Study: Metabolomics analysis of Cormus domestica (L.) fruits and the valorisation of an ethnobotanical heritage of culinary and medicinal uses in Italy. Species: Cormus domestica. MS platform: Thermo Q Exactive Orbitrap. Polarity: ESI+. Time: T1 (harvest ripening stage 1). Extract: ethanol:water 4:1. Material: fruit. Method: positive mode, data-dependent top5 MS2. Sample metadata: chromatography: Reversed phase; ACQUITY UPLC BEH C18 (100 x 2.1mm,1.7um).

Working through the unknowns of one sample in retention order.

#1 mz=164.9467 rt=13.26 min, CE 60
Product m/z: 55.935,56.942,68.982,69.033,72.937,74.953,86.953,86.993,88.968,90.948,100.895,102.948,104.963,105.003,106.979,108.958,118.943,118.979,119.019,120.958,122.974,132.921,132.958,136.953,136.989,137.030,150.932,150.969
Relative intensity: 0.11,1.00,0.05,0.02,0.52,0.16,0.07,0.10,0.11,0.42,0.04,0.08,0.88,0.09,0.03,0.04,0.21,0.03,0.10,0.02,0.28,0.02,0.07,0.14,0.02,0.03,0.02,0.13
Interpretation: Reads as inorganic or metal-containing ion. (p = 0.80) The spectrum may be mixed.

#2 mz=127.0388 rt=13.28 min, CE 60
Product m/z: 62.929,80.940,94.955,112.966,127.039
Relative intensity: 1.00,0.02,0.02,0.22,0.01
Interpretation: Composition C6H7O3+; not identified further. A better scan would help confirm this. Some main peaks are unassigned, so the spectrum may be mixed. The spectrum may be mixed.

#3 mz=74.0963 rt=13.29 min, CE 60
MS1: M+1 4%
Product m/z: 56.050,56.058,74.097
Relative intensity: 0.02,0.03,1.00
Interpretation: Ion formula probably C4H12N+. A better scan would help confirm this.
